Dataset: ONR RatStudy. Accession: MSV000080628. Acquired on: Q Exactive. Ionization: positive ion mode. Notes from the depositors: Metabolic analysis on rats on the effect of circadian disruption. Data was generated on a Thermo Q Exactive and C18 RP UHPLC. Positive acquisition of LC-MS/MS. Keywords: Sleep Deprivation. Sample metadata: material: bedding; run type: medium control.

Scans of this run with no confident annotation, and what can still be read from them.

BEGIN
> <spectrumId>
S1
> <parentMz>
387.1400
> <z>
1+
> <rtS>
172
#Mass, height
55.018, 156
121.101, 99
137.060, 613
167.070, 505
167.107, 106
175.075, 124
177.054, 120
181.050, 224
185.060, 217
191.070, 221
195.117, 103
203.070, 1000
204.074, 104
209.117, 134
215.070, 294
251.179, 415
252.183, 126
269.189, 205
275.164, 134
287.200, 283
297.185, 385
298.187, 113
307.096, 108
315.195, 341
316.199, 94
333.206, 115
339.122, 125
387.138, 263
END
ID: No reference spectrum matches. Formula: undetermined. Small ions: 121.101 C9H13+, 55.018 C3H3O+.

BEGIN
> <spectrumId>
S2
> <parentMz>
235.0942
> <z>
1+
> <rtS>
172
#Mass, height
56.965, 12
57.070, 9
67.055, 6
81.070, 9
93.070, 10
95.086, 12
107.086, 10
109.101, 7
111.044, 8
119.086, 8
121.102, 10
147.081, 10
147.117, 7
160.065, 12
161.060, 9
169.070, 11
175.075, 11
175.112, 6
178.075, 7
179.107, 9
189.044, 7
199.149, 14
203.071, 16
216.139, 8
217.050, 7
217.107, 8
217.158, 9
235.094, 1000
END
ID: Likely formula C11H16O4 ([M+Na]+, ion C11H16NaO4+). Another ion of the same compound would help confirm this. Estimated probability 0.76.
Assigned peaks: 57.070: C4H9+; 67.055: C5H7+; 81.070: C6H9+; 93.070: C7H9+; 95.086: C7H11+; 107.086: C8H11+; 109.101: C8H13+; 111.044: C6H7O2+; 119.086: C9H11+; 121.102: C9H13+; 147.081: C10H11O+; 161.060: C10H9O2+; 175.075: C11H11O2+; 235.094: C11H16NaO4+ precursor

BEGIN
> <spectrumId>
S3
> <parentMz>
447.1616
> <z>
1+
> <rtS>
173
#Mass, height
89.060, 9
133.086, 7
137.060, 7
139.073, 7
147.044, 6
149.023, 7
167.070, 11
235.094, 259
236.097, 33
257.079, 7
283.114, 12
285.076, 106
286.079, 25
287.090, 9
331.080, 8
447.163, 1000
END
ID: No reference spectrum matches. Candidate ion formulas, none certain: C19H31N2O6S2+ 0.11.

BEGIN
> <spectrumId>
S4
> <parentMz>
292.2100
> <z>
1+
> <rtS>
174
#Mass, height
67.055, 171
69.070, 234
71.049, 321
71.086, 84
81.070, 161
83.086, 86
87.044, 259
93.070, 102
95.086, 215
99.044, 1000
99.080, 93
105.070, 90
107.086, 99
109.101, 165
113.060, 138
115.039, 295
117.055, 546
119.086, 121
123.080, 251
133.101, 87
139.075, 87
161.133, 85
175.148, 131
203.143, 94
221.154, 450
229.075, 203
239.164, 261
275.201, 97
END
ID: Tentatively the lipid FA 14:1;O3 (C14H26O5, [M+NH4]+). Estimated probability 0.71.
Assigned peaks: 67.055: C5H7+; 69.070: C5H9+; 71.049: C4H7O+; 71.086: C5H11+; 81.070: C6H9+; 83.086: C6H11+; 87.044: C4H7O2+; 93.070: C7H9+; 95.086: C7H11+; 99.044: C5H7O2+; 99.080: C6H11O+; 105.070: C8H9+; 107.086: C8H11+; 109.101: C8H13+; 113.060: C6H9O2+; 115.039: C5H7O3+; 117.055: C5H9O3+; 119.086: C9H11+; 123.080: C8H11O+; 133.101: C10H13+; 139.075: C8H11O2+; 161.133: C12H17+; 175.148: C13H19+; 203.143: C14H19O+; 221.154: C14H21O2+; 239.164: C14H23O3+

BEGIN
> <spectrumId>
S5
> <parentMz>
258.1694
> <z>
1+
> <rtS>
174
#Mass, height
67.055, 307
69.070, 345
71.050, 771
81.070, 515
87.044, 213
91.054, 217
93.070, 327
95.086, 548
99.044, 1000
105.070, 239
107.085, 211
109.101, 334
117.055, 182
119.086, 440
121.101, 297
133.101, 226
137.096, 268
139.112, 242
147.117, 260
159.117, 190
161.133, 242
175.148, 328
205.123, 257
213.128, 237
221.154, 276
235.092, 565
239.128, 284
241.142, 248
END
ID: Likely formula C13H20O4 ([M+NH4]+, ion C13H24NO4+). Estimated probability 0.75.
Assigned peaks: 67.055: C5H7+; 69.070: C5H9+; 71.050: C4H7O+; 81.070: C6H9+; 87.044: C4H7O2+; 91.054: C7H7+; 93.070: C7H9+; 95.086: C7H11+; 99.044: C5H7O2+; 105.070: C8H9+; 107.085: C8H11+; 109.101: C8H13+; 117.055: C5H9O3+; 119.086: C9H11+; 121.101: C9H13+; 133.101: C10H13+; 137.096: C9H13O+; 139.112: C9H15O+; 147.117: C11H15+; 159.117: C12H15+; 161.133: C12H17+; 205.123: C13H17O2+; 241.142: C13H21O4+

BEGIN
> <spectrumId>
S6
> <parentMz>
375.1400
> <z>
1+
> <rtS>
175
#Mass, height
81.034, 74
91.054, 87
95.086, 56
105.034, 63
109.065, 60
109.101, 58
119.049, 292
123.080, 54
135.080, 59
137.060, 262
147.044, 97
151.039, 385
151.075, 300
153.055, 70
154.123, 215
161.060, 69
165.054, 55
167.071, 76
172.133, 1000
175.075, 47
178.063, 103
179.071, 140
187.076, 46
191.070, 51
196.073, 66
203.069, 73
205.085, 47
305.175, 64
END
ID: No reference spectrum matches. Candidate ion formulas, none certain: C15H23N2O9+ 0.26. Small ions: 109.101 C8H13+, 95.086 C7H11+, 91.054 C7H7+.

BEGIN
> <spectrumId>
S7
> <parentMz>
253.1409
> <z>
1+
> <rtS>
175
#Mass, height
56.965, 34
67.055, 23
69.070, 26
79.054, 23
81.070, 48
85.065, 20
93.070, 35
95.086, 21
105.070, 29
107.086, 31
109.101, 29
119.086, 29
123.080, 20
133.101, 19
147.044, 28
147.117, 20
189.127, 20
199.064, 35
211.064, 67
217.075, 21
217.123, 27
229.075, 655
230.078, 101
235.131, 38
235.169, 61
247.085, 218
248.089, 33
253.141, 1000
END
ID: Tentative composition C12H22NaO4+. The call may need more than this one scan.

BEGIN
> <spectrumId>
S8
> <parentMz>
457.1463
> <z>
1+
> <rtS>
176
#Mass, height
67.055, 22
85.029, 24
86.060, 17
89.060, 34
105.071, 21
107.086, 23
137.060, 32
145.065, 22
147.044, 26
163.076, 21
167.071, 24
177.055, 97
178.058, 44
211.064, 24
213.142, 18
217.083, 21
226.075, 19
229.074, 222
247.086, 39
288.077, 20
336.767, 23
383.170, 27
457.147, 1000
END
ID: Composition C22H26NaO9+; not identified further. Another ion of the same compound would help confirm this.

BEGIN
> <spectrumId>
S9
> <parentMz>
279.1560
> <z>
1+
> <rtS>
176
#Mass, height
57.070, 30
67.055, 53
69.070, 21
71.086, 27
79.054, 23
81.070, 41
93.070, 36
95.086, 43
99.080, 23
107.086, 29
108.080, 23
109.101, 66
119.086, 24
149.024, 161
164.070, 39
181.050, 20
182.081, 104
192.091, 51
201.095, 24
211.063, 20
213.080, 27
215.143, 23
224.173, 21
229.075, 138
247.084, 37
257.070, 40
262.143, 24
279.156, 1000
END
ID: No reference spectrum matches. Formula: undetermined. Small ions: 109.101 C8H13+, 108.080 C7H10N+, 107.086 C8H11+, 95.086 C7H11+, 93.070 C7H9+, 81.070 C6H9+, 79.054 C6H7+, 71.086 C5H11+, 69.070 C5H9+, 67.055 C5H7+, 57.070 C4H9+.

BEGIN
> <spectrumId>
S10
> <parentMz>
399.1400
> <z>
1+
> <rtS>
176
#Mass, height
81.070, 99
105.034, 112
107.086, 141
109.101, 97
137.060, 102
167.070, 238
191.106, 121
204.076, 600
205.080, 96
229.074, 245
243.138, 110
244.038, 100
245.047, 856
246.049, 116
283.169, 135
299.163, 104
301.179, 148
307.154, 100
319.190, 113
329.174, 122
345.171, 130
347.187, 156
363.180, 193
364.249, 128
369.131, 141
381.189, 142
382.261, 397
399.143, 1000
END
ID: Likely formula C20H24O7 ([M+Na]+, ion C20H24NaO7+).

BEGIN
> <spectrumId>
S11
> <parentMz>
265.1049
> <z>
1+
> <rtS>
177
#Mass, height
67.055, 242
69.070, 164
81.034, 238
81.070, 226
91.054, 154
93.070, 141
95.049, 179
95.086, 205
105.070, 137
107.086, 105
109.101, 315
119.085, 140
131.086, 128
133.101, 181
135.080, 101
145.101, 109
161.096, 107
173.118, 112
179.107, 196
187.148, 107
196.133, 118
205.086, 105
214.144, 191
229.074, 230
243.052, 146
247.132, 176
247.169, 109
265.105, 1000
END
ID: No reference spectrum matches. Formula: undetermined. Small ions: 133.101 C10H13+, 119.085 C9H11+, 109.101 C8H13+, 107.086 C8H11+, 105.070 C8H9+, 95.086 C7H11+, 93.070 C7H9+, 91.054 C7H7+, 81.070 C6H9+, 69.070 C5H9+, 67.055 C5H7+.

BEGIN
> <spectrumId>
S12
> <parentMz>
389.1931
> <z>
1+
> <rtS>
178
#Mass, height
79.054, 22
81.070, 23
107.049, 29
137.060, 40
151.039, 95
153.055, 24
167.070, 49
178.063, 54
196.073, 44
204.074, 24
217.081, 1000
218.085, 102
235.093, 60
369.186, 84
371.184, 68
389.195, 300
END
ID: Tentative composition C20H30NaO6+.

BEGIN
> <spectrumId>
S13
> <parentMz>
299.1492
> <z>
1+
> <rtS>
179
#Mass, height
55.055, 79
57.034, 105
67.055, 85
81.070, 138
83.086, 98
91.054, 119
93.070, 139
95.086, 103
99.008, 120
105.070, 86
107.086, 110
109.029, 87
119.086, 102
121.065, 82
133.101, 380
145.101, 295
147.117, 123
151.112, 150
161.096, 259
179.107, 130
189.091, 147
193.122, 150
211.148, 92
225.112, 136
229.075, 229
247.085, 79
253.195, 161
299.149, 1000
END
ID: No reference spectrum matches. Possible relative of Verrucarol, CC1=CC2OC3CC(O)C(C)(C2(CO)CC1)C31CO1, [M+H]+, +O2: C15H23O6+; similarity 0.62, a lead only. Candidate ion formulas, none certain: C15H23O6+ 0.85. If right, neutral C15H22O6, [M+H]+. Assuming C15H23O6+: fragment formulas: 225.112 C12H17O4+, 193.122 C12H17O2+, 189.091 C12H13O2+, 179.107 C11H15O2+, 161.096 C11H13O+, 151.112 C10H15O+, 147.117 C11H15+, 145.101 C11H13+, 133.101 C10H13+, 121.065 C8H9O+, 119.086 C9H11+, 109.029 C6H5O2+, 107.086 C8H11+, 105.070 C8H9+, 99.008 C4H3O3+, 95.086 C7H11+, 93.070 C7H9+, 91.054 C7H7+, 83.086 C6H11+, 81.070 C6H9+, 67.055 C5H7+, 57.034 C3H5O+, 55.055 C4H7+. Losses from the precursor: C6H12O6 to 119.086.

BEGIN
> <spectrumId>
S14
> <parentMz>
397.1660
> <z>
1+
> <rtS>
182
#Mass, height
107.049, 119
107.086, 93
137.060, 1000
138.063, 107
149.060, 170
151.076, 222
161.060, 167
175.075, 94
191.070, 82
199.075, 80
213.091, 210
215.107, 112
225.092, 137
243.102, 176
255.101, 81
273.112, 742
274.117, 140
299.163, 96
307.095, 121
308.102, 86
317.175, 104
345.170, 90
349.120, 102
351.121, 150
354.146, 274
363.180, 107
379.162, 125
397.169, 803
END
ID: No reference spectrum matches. Formula: undetermined. Losses from the precursor: H2S to 363.180. Small ions: 107.086 C8H11+.

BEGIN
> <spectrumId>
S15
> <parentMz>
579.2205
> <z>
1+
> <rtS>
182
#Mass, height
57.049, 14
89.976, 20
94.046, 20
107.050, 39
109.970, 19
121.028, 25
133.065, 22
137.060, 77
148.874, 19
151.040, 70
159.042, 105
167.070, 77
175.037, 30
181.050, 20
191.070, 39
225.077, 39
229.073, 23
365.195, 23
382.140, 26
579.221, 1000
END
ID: Tentative composition C30H36NaO10+. Estimated probability 0.51.
Assigned peaks: 107.050: C7H7O+; 121.028: C7H5O2+; 133.065: C9H9O+; 137.060: C8H9O2+; 151.040: C8H7O3+; 159.042: C8H8NaO2+; 167.070: C9H11O3+; 175.037: C8H8NaO3+; 181.050: C9H9O4+; 191.070: C11H11O3+; 225.077: C11H13O5+; 579.221: C30H36NaO10+ precursor
Chance of each structure for C30H36O10 [M+Na]+: COc1cc(CC2COC(c3ccc(OC(CO)C(O)c4ccc(O)c(OC)c4)c(OC)c3)C2CO)ccc1O 0.31; none of these 0.69

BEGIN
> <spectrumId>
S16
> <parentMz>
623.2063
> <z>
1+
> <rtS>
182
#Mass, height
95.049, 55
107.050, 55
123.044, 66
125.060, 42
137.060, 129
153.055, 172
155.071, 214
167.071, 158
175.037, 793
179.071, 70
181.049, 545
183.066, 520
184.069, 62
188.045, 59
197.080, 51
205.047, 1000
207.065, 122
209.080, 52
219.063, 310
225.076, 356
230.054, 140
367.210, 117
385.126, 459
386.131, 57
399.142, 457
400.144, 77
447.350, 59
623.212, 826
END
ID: Tentative composition C31H36NaO12+. Estimated probability 0.51.
Assigned peaks: 95.049: C6H7O+; 107.050: C7H7O+; 123.044: C7H7O2+; 125.060: C7H9O2+; 137.060: C8H9O2+; 153.055: C8H9O3+; 155.071: C8H11O3+; 167.071: C9H11O3+; 175.037: C8H8NaO3+; 179.071: C10H11O3+; 181.049: C9H9O4+; 183.066: C9H11O4+; 197.080: C10H13O4+; 205.047: C9H10NaO4+; 207.065: C11H11O4+; 209.080: C11H13O4+; 219.063: C10H12NaO4+; 225.076: C11H13O5+; 230.054: C11H11NaO4+•; 385.126: C19H22NaO7+; 623.212: C31H36NaO12+ precursor

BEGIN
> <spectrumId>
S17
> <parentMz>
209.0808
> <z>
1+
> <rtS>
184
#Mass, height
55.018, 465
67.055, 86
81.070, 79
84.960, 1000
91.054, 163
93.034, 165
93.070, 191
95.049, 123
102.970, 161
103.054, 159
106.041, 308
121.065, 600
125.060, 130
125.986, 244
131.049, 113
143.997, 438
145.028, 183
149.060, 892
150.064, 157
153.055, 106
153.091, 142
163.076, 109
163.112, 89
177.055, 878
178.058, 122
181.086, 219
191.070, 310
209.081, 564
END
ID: Composition C11H13O4+; not identified further. Estimated probability 1.00.
Assigned peaks: 55.018: C3H3O+; 67.055: C5H7+; 81.070: C6H9+; 91.054: C7H7+; 93.034: C6H5O+; 93.070: C7H9+; 95.049: C6H7O+; 103.054: C8H7+; 106.041: C7H6O+•; 121.065: C8H9O+; 125.060: C7H9O2+; 131.049: C9H7O+; 145.028: C9H5O2+; 149.060: C9H9O2+; 153.055: C8H9O3+; 153.091: C9H13O2+; 163.076: C10H11O2+; 177.055: C10H9O3+; 181.086: C10H13O3+; 191.070: C11H11O3+; 209.081: C11H13O4+ precursor

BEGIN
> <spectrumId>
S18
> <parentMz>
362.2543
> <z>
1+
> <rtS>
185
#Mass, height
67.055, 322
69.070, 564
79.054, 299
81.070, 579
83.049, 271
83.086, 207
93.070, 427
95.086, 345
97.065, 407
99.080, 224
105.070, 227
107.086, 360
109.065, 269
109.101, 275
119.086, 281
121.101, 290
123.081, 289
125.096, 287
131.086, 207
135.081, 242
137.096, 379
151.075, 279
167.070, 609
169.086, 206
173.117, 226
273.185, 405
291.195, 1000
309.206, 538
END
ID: Tentatively delta14-9-PhytoF, CCC(O)C=CC(O)C1CC(O)C(CCCCCCCC(=O)O)O1 or a related isomer (C18H32O6, [M+NH4]+). Estimated probability 0.51.
Assigned peaks: 67.055: C5H7+; 69.070: C5H9+; 79.054: C6H7+; 81.070: C6H9+; 83.049: C5H7O+; 83.086: C6H11+; 93.070: C7H9+; 95.086: C7H11+; 97.065: C6H9O+; 99.080: C6H11O+; 105.070: C8H9+; 107.086: C8H11+; 109.065: C7H9O+; 109.101: C8H13+; 119.086: C9H11+; 121.101: C9H13+; 123.081: C8H11O+; 125.096: C8H13O+; 131.086: C10H11+; 135.081: C9H11O+; 137.096: C9H13O+; 151.075: C9H11O2+; 167.070: C9H11O3+; 169.086: C9H13O3+; 173.117: C9H17O3+; 273.185: C18H25O2+; 291.195: C18H27O3+; 309.206: C18H29O4+
Chance of each structure for C18H32O6 [M+NH4]+: delta14-10-PhytoF, CCC(O)C=CC1OC(C(O)CCCCCCCC(=O)O)CC1O 0.12; delta14-9-PhytoF, CCC(O)C=CC(O)C1CC(O)C(CCCCCCCC(=O)O)O1 0.06; FA 18:2+4O, CCC(O)C1CC(O)C(C=CC(O)CCCCCCCC(=O)O)O1 0.06; delta10-13-PhytoF, CCC1OC(C(O)C=CC(O)CCCCCCCC(=O)O)CC1O 0.05; none of these 0.71

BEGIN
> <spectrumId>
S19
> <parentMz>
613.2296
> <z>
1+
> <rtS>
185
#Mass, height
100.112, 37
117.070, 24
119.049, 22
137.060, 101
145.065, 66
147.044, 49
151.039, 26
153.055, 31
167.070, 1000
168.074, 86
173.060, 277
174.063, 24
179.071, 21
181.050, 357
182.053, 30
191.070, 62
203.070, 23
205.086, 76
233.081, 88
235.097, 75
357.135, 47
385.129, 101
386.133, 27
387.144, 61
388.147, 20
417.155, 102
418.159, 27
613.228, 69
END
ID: Tentative composition C32H37O12+. Likely class: Furanoid lignans. Estimated probability 0.82.
Assigned peaks: 137.060: C8H9O2+; 145.065: C10H9O+; 147.044: C9H7O2+; 167.070: C9H11O3+; 173.060: C11H9O2+; 181.050: C9H9O4+; 191.070: C11H11O3+; 205.086: C12H13O3+; 233.081: C13H13O4+; 235.097: C13H15O4+; 357.135: C20H21O6+; 385.129: C21H21O7+; 387.144: C21H23O7+; 417.155: C22H25O8+; 613.228: C32H37O12+ precursor
